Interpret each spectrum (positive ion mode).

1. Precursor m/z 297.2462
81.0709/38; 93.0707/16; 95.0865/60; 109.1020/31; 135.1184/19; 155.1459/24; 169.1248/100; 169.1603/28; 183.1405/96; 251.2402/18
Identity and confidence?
Ion formula C18H33O3+; adduct and structure open. Much of the strong signal is not assigned to this ion. tR 421 s.

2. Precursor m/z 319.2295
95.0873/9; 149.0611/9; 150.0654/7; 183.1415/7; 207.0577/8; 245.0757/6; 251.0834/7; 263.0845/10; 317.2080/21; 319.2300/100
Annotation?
Low-mass fragments fit 95.0873 C7H11+. tR 422 s.

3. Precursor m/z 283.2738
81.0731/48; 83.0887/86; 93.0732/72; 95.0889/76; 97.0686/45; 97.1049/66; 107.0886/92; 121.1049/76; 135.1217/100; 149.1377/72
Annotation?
Not annotated. tR 430 s.

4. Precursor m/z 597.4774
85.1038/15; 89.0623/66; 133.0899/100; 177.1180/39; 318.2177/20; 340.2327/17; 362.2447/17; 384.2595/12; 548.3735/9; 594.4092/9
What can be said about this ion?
Not annotated. tR 440 s.

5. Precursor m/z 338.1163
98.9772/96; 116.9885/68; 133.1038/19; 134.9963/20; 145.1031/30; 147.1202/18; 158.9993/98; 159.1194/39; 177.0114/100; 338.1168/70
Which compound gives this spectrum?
Formula candidates: C15H20N3O4S+ 0.51. The first would be C15H19N3O4S as [M+H]+. tR 467 s.

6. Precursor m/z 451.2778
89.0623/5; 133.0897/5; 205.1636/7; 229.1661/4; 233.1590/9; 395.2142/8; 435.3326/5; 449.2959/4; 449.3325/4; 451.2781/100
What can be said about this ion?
Mass differences fit C4H8 to 395.2142. tR 471 s.

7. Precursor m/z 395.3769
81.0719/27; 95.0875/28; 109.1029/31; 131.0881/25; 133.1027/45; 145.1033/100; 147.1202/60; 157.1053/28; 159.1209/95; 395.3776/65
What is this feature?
Low-mass fragments fit 109.1029 C8H13+, 95.0875 C7H11+. tR 471 s.

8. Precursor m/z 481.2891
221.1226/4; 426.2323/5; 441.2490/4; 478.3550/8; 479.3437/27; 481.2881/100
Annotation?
Ion formula probably C32H37N2O2+. A better scan would help confirm this. tR 492 s.

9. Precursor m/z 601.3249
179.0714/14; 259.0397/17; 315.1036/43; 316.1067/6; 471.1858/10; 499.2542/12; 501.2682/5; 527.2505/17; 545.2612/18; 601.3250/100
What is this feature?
Mass differences fit C4H8 to 545.2612. Formula candidates: C30H49O12+ 0.18. tR 493 s.

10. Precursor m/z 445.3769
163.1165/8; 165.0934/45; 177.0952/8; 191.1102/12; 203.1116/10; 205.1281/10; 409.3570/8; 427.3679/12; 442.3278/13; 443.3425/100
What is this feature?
Mass differences fit H2O to 427.3679. tR 497 s.

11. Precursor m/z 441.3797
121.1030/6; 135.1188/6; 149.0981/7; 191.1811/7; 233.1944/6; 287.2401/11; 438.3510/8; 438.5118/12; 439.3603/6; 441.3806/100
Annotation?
Low-mass fragments fit 135.1188 C10H15+, 121.1030 C9H13+. tR 534 s.

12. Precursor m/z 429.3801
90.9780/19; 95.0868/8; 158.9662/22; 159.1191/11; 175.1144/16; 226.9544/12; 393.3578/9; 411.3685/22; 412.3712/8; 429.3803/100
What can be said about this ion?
Mass differences fit H2O to 411.3685, 2 H2O to 393.3578. Low-mass fragments fit 95.0868 C7H11+. tR 564 s.

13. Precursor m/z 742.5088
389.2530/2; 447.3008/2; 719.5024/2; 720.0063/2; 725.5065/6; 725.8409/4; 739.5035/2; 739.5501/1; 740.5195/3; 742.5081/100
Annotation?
Unknown. tR 571 s.

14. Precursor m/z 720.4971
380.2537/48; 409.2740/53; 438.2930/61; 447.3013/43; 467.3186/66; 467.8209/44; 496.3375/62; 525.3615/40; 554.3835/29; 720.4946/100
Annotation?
Formula candidates: C41H71NO7P+ 0.27. tR 572 s.

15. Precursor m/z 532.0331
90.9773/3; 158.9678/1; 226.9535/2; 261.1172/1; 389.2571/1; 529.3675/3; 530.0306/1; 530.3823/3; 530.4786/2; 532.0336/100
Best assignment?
Likely inorganic or metal-containing ion. A better scan would help confirm this. Estimated probability 0.69. tR 579 s.

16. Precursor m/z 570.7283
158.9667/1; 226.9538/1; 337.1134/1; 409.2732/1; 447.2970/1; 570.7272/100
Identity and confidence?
Likely inorganic or metal-containing ion. A better scan would help confirm this. Estimated probability 0.78. tR 600 s.

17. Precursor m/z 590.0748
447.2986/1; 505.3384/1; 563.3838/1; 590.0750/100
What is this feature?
Likely inorganic or metal-containing ion. A better scan would help confirm this. Estimated probability 0.78. tR 613 s.

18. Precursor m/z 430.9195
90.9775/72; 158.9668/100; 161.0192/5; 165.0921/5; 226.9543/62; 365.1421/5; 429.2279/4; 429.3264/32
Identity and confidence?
Likely inorganic or metal-containing ion. Estimated probability 0.80. tR 617 s.

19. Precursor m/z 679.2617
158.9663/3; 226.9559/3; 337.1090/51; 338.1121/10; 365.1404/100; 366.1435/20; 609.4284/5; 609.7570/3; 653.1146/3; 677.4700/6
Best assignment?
Formula candidates: C33H43O15+ 0.39. tR 632 s.

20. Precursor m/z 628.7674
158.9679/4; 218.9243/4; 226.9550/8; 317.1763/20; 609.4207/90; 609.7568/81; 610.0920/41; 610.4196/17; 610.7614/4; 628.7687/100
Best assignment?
Likely inorganic or metal-containing ion. A better scan would help confirm this. Estimated probability 0.69. tR 634 s.

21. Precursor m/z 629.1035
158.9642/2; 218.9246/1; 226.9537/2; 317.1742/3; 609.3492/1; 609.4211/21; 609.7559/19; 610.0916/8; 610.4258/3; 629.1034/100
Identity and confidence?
Likely inorganic or metal-containing ion. A better scan would help confirm this. Estimated probability 0.73. tR 636 s.

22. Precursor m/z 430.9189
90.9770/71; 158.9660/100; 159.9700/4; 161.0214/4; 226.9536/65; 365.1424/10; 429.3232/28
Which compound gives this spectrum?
Probably not a sample metabolite as such: salt cluster ion, C6H6O12Na7+. Estimated probability 0.84. tR 650 s.

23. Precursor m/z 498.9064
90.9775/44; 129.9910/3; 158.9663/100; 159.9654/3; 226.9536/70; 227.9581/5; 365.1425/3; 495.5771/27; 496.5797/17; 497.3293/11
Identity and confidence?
Probably not a sample metabolite as such: salt cluster ion, C7H3O10F6Na6+. Estimated probability 0.96. tR 650 s.

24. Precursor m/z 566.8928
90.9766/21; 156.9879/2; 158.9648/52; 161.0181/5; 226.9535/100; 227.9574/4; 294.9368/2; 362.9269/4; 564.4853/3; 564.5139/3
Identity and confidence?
Likely inorganic or metal-containing ion. Estimated probability 0.80. tR 663 s.

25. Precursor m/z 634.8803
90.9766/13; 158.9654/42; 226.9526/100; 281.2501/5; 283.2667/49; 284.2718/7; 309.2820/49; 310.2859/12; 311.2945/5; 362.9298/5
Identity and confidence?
Likely inorganic or metal-containing ion. Estimated probability 0.80. tR 672 s.

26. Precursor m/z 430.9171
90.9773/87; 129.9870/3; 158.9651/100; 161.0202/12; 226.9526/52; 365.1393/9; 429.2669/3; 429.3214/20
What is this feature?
Probably not a sample metabolite as such: salt cluster ion, C6H6O12Na7+. Estimated probability 0.84. tR 680 s.

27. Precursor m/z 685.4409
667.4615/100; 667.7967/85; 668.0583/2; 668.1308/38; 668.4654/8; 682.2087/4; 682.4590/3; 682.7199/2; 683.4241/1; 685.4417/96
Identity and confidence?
Ion formula C42H63NaO4P+; adduct and structure open. This ion alone may not settle the call. Much of the strong signal is not assigned to this ion. tR 681 s.

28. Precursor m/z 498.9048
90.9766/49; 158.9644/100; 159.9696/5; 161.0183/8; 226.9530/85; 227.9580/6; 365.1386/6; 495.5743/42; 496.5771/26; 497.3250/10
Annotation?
Likely inorganic or metal-containing ion. Estimated probability 0.80. tR 687 s.

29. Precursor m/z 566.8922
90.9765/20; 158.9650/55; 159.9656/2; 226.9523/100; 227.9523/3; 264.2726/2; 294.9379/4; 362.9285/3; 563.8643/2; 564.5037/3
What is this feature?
Likely inorganic or metal-containing ion. Estimated probability 0.80. tR 699 s.

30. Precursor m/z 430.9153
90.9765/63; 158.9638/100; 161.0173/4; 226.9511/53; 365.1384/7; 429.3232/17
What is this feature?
Likely inorganic or metal-containing ion. Estimated probability 0.80. tR 710 s.

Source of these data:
Species: Homo sapiens
Instrument: impact
Method: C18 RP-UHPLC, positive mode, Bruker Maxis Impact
Material: Urine
Dataset: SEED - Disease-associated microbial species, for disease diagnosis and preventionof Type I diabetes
Tags: SEED Grants, GNPS, Metabolomics, Type 1 Diabetes
